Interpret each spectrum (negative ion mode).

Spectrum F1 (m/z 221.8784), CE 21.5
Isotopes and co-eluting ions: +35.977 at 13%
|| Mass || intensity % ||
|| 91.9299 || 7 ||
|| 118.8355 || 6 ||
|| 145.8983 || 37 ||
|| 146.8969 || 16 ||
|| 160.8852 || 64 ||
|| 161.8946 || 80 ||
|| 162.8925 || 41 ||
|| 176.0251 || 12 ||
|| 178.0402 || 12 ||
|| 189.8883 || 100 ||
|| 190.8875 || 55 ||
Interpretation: Reads as inorganic or metal-containing ion. Retention time: 10.4 min.

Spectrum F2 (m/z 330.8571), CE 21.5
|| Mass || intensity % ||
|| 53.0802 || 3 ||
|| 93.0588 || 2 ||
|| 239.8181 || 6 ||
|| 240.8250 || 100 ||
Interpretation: Reads as inorganic or metal-containing ion. Retention time: 10.4 min.

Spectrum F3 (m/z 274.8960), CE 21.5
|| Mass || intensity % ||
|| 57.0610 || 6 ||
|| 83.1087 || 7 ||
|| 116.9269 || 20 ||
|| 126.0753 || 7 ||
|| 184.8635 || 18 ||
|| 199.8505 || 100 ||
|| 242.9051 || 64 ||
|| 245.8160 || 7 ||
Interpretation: Reads as inorganic or metal-containing ion. Retention time: 10.4 min.

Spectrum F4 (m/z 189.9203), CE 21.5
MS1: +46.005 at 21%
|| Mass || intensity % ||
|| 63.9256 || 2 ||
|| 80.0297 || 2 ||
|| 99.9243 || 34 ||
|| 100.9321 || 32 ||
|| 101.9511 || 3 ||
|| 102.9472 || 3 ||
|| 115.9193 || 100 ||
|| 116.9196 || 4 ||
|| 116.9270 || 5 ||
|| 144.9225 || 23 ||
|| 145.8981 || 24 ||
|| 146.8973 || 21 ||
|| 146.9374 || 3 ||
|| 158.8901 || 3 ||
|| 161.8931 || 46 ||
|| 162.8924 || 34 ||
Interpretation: Reads as inorganic or metal-containing ion. Retention time: 10.4 min.

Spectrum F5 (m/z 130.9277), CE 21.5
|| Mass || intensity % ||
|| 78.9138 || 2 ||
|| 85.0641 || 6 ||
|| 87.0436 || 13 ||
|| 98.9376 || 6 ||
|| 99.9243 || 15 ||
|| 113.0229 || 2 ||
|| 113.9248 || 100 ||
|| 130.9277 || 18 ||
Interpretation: Reads as inorganic or metal-containing ion. Retention time: 10.4 min.

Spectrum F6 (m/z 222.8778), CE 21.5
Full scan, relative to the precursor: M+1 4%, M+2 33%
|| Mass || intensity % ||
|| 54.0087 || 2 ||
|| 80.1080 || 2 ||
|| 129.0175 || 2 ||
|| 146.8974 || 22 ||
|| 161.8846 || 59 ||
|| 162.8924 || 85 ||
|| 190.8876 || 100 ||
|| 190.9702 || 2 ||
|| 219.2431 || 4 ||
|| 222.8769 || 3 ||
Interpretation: Reads as inorganic or metal-containing ion. Retention time: 10.4 min.

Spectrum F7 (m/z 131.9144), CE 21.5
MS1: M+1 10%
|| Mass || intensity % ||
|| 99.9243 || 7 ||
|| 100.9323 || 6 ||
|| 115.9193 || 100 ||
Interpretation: Reads as inorganic or metal-containing ion. This scan alone may not settle the call. Retention time: 10.4 min.

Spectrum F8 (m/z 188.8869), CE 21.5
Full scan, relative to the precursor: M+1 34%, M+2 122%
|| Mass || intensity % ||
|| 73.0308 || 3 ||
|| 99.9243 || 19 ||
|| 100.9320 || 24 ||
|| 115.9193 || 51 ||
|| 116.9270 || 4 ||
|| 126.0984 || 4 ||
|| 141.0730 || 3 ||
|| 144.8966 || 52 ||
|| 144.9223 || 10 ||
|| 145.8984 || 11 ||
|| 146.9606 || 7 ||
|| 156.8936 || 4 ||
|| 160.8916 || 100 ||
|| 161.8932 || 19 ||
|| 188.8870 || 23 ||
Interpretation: Reads as inorganic or metal-containing ion. Retention time: 10.4 min.

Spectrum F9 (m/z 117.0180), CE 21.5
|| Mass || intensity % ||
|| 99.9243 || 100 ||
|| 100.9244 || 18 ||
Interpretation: Reads as inorganic or metal-containing ion. This scan alone may not settle the call. The spectrum may be mixed. Retention time: 10.4 min.

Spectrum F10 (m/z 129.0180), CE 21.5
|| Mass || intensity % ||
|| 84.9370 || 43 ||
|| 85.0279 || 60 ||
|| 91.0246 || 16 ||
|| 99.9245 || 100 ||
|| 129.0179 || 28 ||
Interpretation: Reads as inorganic or metal-containing ion. This scan alone may not settle the call. The spectrum may be mixed. Retention time: 10.4 min.

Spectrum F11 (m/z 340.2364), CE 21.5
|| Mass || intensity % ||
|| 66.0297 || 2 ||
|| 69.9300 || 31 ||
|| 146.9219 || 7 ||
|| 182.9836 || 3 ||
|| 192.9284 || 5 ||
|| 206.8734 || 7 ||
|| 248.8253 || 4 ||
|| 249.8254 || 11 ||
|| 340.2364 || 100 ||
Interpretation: Composition C23H31O2-; not identified further. The selected precursor is its M+1 isotope peak. Retention time: 10.4 min.

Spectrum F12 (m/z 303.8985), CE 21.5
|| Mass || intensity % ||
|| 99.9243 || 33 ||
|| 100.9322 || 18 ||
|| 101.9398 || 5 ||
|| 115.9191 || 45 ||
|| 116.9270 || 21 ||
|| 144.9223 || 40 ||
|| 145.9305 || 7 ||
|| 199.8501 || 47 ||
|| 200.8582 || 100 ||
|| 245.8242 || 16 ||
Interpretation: Reads as inorganic or metal-containing ion. Retention time: 10.4 min.

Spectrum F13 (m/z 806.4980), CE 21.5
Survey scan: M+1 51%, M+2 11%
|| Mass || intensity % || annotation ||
|| 104.0554 || 1 ||  ||
|| 212.0322 || 1 ||  ||
|| 247.9633 || 1 ||  ||
|| 277.2173 || 100 || C18H29O2- ||
|| 277.2488 || 2 ||  ||
|| 413.2090 || 2 ||  ||
|| 528.2758 || 2 ||  ||
|| 546.2829 || 5 || C26H45NO9P- ||
|| 608.6583 || 1 ||  ||
|| 760.4579 || 3 ||  ||
|| 806.4978 || 48 || precursor ||
Interpretation: Probably PS 38:6, C44H74NO10P, as [M-H]-. Retention time: 10.4 min.

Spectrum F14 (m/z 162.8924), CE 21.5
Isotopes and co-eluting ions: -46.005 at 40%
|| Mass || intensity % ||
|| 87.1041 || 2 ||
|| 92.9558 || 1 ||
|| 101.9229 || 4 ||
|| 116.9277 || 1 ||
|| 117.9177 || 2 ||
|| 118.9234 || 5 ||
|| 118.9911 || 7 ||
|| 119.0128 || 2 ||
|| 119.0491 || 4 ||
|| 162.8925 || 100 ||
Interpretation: Reads as inorganic or metal-containing ion. This scan alone may not settle the call. Retention time: 10.5 min.

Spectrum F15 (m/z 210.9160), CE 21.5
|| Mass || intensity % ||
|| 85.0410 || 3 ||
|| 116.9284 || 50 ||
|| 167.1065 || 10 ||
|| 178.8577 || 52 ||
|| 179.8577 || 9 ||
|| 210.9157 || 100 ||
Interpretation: Reads as inorganic or metal-containing ion. Retention time: 10.5 min.

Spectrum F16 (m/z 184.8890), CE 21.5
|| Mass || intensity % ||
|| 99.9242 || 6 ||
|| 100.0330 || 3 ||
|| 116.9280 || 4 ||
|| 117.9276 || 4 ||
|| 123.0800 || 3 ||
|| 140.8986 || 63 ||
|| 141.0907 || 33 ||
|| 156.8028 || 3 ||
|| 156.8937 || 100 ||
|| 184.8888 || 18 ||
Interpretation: Losses from the precursor: CO to 156.8937, CO2 to 140.8986. No formula scored well. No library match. Retention time: 10.5 min.

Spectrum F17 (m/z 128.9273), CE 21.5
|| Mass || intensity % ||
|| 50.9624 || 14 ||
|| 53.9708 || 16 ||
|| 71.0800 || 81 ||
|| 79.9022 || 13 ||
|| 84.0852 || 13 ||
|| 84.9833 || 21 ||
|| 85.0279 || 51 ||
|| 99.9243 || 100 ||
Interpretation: Reads as inorganic or metal-containing ion. This scan alone may not settle the call. The spectrum may be mixed. Retention time: 10.5 min.

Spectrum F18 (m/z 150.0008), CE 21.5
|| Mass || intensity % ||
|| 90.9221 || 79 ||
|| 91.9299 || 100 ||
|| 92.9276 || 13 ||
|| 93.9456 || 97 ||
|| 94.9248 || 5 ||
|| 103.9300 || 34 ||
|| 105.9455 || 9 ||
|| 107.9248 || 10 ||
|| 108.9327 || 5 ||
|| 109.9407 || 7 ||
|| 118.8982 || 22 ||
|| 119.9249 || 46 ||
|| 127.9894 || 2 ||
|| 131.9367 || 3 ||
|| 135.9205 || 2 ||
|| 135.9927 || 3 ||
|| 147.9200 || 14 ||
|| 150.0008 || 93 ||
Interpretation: Reads as inorganic or metal-containing ion. The spectrum may be mixed. Retention time: 10.5 min.

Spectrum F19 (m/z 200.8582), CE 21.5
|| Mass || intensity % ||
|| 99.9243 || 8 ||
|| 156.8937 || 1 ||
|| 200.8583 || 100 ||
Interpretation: Reads as inorganic or metal-containing ion. This scan alone may not settle the call. Retention time: 10.5 min.

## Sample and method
Source: Solanum lycopersicum
MS platform: Thermo Q Exactive Plus Orbitrap
Extract: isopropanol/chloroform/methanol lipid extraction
Treatment: control (no waterlogging)
Method: C30 reversed phase, negative mode
Material: roots
Strain: Moneymaker
Sample: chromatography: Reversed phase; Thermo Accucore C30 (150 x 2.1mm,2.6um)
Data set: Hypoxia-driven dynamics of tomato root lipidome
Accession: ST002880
